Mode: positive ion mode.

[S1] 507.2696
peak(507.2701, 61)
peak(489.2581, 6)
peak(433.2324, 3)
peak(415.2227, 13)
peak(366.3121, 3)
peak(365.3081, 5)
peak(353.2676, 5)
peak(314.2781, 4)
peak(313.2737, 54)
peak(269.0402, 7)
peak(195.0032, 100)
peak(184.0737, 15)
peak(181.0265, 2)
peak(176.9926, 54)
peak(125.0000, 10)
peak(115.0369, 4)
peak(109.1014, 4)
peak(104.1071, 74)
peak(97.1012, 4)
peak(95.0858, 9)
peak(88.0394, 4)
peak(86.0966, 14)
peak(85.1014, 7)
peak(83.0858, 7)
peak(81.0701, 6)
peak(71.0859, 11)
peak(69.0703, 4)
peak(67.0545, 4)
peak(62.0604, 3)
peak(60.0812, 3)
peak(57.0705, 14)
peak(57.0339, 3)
By mass alone: 104.1071 C5H14NO+, 95.0858 C7H11+, 86.0966 C5H12N+, 85.1014 C6H13+, 83.0858 C6H11+, 81.0701 C6H9+, 71.0859 C5H11+, 57.0705 C4H9+. Formula: undetermined. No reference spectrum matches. Elutes at 399 s.

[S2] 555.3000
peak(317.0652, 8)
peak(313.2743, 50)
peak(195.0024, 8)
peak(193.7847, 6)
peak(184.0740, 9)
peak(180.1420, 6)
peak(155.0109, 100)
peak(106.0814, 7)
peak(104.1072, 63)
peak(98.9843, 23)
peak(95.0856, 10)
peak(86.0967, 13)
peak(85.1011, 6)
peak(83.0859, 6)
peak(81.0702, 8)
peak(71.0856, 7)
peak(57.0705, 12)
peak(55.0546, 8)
By mass alone: 104.1072 C5H14NO+, 95.0856 C7H11+, 86.0967 C5H12N+, 85.1011 C6H13+, 83.0859 C6H11+, 81.0702 C6H9+, 71.0856 C5H11+, 57.0705 C4H9+, 55.0546 C4H7+. Candidate ion formulas, none certain: C24H44N4NaO9+ (score 0.09, explains 81%). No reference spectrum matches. Elutes at 399 s.

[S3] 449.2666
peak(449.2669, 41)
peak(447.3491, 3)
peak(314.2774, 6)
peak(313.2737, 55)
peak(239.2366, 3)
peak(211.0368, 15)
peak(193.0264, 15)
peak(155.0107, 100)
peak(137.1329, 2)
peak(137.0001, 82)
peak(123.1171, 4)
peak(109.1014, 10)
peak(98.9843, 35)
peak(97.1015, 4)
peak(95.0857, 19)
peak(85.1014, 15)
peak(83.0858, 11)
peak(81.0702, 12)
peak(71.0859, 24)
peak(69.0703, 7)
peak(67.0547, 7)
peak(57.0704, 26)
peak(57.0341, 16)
Likely formula C22H41O7P ([M+H]+, ion C22H42O7P+). Another ion of the same compound would help confirm this. Estimated probability 0.78. Elutes at 400 s.
Peak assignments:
  449.2669 C22H42O7P+ (precursor)
  313.2737 C19H37O3+
  211.0368 C6H12O6P+
  193.0264 C6H10O5P+
  155.0107 C3H8O5P+
  137.0001 C3H6O4P+
  123.1171 C9H15+
  109.1014 C8H13+
  98.9843 H4O4P+
  97.1015 C7H13+
  95.0857 C7H11+
  85.1014 C6H13+
  83.0858 C6H11+
  81.0702 C6H9+
  71.0859 C5H11+
  69.0703 C5H9+
  67.0547 C5H7+
  57.0704 C4H9+
  57.0341 C3H5O+

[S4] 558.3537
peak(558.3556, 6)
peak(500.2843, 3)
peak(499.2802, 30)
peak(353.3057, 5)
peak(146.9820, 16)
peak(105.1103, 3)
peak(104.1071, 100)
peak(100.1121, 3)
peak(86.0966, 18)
A weak lead: LPC 19:1, C27H54NO7P, [M+Na]+. Estimated probability 0.50. Elutes at 400 s.
Peak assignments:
  558.3556 C27H54NNaO7P+ (precursor)
  499.2802 C24H45NaO7P+ (C3H9N lost)
  353.3057 C22H41O3+
  146.9820 C2H5NaO4P+
  104.1071 C5H14NO+
  86.0966 C5H12N+

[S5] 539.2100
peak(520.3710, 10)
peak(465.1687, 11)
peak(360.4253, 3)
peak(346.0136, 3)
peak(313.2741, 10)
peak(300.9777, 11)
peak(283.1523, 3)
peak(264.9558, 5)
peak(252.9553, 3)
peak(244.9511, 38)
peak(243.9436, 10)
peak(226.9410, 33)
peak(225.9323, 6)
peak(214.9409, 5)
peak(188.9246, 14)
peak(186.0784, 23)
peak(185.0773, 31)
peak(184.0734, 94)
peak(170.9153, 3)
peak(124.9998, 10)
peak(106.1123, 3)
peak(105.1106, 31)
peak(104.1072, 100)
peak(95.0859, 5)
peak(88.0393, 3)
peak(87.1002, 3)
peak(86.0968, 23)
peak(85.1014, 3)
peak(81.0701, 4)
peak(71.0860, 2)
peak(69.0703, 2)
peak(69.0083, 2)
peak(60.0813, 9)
By mass alone: 104.1072 C5H14NO+, 86.0968 C5H12N+, 60.0813 C3H10N+. Formula: undetermined. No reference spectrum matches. Elutes at 401 s.

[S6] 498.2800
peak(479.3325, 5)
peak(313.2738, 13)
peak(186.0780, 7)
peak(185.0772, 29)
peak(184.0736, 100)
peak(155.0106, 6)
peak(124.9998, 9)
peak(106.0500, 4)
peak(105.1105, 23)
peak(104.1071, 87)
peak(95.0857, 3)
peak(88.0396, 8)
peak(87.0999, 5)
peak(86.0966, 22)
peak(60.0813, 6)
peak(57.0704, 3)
A weak lead: LPS 16:0, C22H44NO9P, [M+H]+. A better scan would help confirm this. Estimated probability 0.57. Elutes at 401 s.
Peak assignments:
  313.2738 C19H37O3+
  184.0736 C5H15NO4P+
  155.0106 C3H8O5P+
  124.9998 C2H6O4P+
  106.0500 C3H8NO3+
  104.1071 C5H14NO+
  88.0396 C3H6NO2+
  86.0966 C5H12N+
  60.0813 C3H10N+

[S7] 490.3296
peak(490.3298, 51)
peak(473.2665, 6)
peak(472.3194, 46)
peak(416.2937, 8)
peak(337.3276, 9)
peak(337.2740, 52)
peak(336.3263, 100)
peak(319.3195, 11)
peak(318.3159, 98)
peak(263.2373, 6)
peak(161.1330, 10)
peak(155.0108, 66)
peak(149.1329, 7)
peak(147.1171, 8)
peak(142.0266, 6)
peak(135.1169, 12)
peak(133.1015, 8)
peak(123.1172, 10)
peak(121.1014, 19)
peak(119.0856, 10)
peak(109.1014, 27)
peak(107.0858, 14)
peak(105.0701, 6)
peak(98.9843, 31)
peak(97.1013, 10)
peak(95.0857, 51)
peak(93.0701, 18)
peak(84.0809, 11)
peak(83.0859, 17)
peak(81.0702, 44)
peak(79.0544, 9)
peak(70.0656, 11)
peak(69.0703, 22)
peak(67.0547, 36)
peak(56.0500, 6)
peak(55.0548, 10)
Likely the lipid LPE O-20:3 (C25H48NO6P, [M+H]+). Estimated probability 0.89. Elutes at 401 s.
Peak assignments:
  490.3298 C25H49NO6P+ (precursor)
  472.3194 C25H47NO5P+ (H2O lost)
  416.2937 C22H43NO4P+ (C3H6O2 lost)
  337.2740 C21H37O3+
  336.3263 C22H42NO+
  318.3159 C22H40N+
  263.2373 C18H31O+
  161.1330 C12H17+
  155.0108 C3H8O5P+
  149.1329 C11H17+
  147.1171 C11H15+
  142.0266 C2H9NO4P+
  135.1169 C10H15+
  133.1015 C10H13+
  123.1172 C9H15+
  121.1014 C9H13+
  119.0856 C9H11+
  109.1014 C8H13+
  107.0858 C8H11+
  105.0701 C8H9+
  98.9843 H4O4P+
  97.1013 C7H13+
  95.0857 C7H11+
  93.0701 C7H9+
  84.0809 C5H10N+
  83.0859 C6H11+
  81.0702 C6H9+
  79.0544 C6H7+
  70.0656 C4H8N+
  69.0703 C5H9+
  67.0547 C5H7+
  56.0500 C3H6N+
  55.0548 C4H7+

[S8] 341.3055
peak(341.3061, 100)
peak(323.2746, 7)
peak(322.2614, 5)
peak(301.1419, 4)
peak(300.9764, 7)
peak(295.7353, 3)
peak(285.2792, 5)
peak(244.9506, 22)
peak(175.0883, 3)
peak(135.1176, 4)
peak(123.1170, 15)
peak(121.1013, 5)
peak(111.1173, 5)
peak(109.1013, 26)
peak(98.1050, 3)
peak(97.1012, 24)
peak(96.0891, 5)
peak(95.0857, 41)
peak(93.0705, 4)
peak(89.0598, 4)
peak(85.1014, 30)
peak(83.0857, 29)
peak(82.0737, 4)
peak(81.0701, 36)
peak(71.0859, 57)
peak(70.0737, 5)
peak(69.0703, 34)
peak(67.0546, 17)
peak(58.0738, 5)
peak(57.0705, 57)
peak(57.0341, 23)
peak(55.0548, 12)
Likely the lipid MG 18:0 (C21H42O4, [M+H-H2O]+). Estimated probability 0.80. Elutes at 402 s.
Peak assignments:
  341.3061 C21H41O3+ (precursor)
  285.2792 C18H37O2+ (C3H4O lost)
  135.1176 C10H15+
  123.1170 C9H15+
  121.1013 C9H13+
  111.1173 C8H15+
  109.1013 C8H13+
  97.1012 C7H13+
  95.0857 C7H11+
  93.0705 C7H9+
  85.1014 C6H13+
  83.0857 C6H11+
  81.0701 C6H9+
  71.0859 C5H11+
  69.0703 C5H9+
  67.0546 C5H7+
  57.0705 C4H9+
  57.0341 C3H5O+
  55.0548 C4H7+

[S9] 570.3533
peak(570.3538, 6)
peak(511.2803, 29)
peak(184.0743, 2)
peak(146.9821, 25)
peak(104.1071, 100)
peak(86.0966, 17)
A weak lead: LPC 20:2, C28H54NO7P, [M+Na]+. Estimated probability 0.54. Elutes at 402 s.
Peak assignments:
  570.3538 C28H54NNaO7P+ (precursor)
  511.2803 C25H45NaO7P+ (C3H9N lost)
  146.9821 C2H5NaO4P+
  104.1071 C5H14NO+
  86.0966 C5H12N+

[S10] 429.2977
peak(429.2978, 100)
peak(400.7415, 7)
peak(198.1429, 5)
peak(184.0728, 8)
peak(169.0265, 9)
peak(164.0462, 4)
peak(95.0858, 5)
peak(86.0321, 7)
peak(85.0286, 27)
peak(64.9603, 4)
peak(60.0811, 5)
By mass alone: 95.0858 C7H11+, 85.0286 C4H5O2+, 60.0811 C3H10N+. Formula: undetermined. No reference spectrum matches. Elutes at 402 s.

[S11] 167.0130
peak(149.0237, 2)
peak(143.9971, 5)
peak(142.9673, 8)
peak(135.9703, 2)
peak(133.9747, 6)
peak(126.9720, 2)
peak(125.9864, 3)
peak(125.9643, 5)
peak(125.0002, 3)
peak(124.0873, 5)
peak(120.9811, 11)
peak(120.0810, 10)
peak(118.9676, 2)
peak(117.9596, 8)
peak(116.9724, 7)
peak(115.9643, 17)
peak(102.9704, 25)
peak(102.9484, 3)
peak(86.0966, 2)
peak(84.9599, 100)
Reads as inorganic or metal-containing ion. Estimated probability 0.80. Elutes at 404 s.

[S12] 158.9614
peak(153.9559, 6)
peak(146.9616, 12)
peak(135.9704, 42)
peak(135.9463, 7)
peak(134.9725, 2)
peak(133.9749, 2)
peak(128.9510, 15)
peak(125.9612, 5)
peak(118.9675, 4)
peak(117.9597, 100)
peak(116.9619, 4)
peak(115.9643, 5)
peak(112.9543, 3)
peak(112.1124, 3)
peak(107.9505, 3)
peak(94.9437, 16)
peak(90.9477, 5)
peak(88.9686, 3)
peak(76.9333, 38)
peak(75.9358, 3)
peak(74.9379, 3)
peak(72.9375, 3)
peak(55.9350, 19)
Reads as inorganic or metal-containing ion. Estimated probability 0.80. Elutes at 404 s.

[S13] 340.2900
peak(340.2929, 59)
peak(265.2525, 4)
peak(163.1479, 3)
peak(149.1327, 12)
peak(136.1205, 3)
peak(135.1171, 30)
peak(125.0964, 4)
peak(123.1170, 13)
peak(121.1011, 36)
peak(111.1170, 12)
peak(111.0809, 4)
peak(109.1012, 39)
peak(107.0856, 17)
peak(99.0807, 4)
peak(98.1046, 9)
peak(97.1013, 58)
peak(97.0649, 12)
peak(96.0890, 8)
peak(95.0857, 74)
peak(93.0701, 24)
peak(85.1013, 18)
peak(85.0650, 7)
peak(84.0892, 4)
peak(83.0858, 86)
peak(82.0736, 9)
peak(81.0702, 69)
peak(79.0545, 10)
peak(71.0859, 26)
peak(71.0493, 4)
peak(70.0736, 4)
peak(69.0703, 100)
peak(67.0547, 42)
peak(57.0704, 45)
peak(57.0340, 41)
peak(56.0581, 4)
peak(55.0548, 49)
By mass alone: 135.1171 C10H15+, 123.1170 C9H15+, 121.1011 C9H13+, 111.1170 C8H15+, 109.1012 C8H13+, 107.0856 C8H11+, 97.1013 C7H13+, 97.0649 C6H9O+, 95.0857 C7H11+, 93.0701 C7H9+, 85.1013 C6H13+, 85.0650 C5H9O+, 83.0858 C6H11+, 81.0702 C6H9+, 79.0545 C6H7+, 71.0859 C5H11+, 69.0703 C5H9+, 67.0547 C5H7+, 57.0704 C4H9+, 57.0340 C3H5O+, 55.0548 C4H7+. Formula: undetermined. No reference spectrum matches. Elutes at 404 s.

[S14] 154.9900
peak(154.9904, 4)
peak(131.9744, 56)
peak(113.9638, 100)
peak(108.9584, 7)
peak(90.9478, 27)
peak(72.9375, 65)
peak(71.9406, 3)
Reads as inorganic or metal-containing ion. Estimated probability 0.80. Elutes at 405 s.

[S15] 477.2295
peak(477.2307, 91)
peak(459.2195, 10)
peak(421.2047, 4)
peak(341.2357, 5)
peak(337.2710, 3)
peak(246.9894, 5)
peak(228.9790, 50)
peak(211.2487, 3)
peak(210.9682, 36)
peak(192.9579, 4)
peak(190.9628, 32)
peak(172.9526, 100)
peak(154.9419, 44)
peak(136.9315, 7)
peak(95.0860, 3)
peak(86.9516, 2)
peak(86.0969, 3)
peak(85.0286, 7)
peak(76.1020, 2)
Losses from the precursor: H2O to 459.2195. By mass alone: 85.0286 C4H5O2+. Formula: undetermined. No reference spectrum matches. Elutes at 406 s.

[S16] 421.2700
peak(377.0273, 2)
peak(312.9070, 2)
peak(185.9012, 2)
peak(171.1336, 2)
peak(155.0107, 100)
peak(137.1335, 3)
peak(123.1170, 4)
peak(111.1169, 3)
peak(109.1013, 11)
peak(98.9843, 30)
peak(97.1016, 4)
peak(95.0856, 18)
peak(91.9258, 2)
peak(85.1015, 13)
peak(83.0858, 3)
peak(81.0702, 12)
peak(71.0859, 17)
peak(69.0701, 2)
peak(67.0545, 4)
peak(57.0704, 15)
Best ion formula, uncertain: C21H42O6P+. Estimated probability 0.74. Elutes at 408 s.
Peak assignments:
  155.0107 C3H8O5P+
  109.1013 C8H13+
  98.9843 H4O4P+
  95.0856 C7H11+
  85.1015 C6H13+
  81.0702 C6H9+
  71.0859 C5H11+
  57.0704 C4H9+
Candidates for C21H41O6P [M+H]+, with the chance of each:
  0.41 CPA(18:0/0:0), CCCCCCCCCCCCCCCCCC(=O)OCC1COP(=O)(O)O1
  0.59 not listed

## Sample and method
Source: Mus musculus
Acquired on: Q Exactive
This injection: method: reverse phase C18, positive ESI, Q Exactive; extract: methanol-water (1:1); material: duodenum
Dataset: ABX 3D Mouse Plates 1-16
Keywords: 3DMouse
